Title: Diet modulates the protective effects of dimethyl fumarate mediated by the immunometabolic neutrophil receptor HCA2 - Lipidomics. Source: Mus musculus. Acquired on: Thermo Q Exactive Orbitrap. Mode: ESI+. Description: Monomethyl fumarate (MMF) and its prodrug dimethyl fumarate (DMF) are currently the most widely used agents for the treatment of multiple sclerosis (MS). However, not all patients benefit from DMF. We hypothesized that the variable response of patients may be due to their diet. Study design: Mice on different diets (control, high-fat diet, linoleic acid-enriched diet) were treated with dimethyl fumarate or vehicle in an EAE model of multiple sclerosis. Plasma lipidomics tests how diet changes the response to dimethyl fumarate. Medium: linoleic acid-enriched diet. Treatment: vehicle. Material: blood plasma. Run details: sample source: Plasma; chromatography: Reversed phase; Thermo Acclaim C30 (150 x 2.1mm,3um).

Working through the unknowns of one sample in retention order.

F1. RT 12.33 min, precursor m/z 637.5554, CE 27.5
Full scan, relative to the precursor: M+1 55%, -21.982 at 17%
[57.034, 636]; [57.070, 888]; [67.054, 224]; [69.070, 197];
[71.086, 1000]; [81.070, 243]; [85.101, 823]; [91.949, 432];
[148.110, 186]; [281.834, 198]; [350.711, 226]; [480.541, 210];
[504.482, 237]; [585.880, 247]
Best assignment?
Formula candidates: C43H73O3+ (65% of fragment height). Top candidate: [M+H]+ of C43H72O3. Assuming C43H73O3+: fragments: 85.101 C6H13+, 81.070 C6H9+, 71.086 C5H11+, 69.070 C5H9+, 67.054 C5H7+, 57.070 C4H9+, 57.034 C3H5O+. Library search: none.

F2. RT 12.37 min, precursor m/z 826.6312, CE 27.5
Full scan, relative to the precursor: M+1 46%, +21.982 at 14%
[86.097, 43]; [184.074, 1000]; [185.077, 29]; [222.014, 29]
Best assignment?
Best ion formula, uncertain: C47H89NO8P+. Likely class: Glycerophospholipids. Estimated probability 0.87.
Fragment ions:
- 86.097 = C5H12N+
- 184.074 = C5H15NO4P+

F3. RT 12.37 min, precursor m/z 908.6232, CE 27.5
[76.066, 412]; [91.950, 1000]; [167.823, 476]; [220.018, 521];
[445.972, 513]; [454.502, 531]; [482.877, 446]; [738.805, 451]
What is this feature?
Best ion formula, uncertain: C47H91NO13P+. Much of the strong signal is not assigned to this ion.

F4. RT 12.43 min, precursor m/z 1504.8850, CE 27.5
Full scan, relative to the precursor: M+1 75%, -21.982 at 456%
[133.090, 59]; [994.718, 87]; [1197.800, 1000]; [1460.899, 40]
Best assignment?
Ion C73H131N3NaO27+, likely [M+Na]+ of C73H131N3O27; structure open. Another ion of the same compound would help confirm this. Estimated probability 0.70.

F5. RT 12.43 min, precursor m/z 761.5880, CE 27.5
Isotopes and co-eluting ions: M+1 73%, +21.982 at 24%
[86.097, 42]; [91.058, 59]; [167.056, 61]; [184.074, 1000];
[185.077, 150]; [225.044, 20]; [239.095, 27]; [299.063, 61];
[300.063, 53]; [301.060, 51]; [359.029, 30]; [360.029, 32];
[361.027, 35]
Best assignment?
Probably PC 34:1, C42H82NO8P, as [M+H]+. The selected precursor is its M+1 isotope peak. Estimated probability 0.87.

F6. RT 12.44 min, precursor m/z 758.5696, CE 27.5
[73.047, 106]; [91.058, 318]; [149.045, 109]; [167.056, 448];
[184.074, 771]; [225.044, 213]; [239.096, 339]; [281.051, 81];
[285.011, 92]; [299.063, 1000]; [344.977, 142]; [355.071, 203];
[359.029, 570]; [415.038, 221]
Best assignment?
Best ion formula, uncertain: C42H81NO8P+. The spectrum may be mixed.

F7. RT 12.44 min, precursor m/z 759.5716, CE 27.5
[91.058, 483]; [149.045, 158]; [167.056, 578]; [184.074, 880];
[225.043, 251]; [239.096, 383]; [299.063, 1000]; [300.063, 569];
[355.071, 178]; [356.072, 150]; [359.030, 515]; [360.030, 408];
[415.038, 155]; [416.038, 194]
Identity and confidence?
Likely siloxane background ion. Estimated probability 0.95. The spectrum may be mixed.

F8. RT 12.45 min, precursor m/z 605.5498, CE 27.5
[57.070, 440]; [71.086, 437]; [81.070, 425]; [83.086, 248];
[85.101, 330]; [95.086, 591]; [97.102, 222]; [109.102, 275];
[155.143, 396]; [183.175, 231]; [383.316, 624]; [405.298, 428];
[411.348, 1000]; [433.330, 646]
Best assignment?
Best ion formula, uncertain: C39H73O4+. The spectrum may be mixed.
Fragment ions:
- 57.070 = C4H9+
- 71.086 = C5H11+
- 81.070 = C6H9+
- 83.086 = C6H11+
- 85.101 = C6H13+
- 95.086 = C7H11+
- 97.102 = C7H13+
- 109.102 = C8H13+
- 155.143 = C10H19O+
- 183.175 = C12H23O+
- 383.316 = C23H43O4+
- 411.348 = C25H47O4+
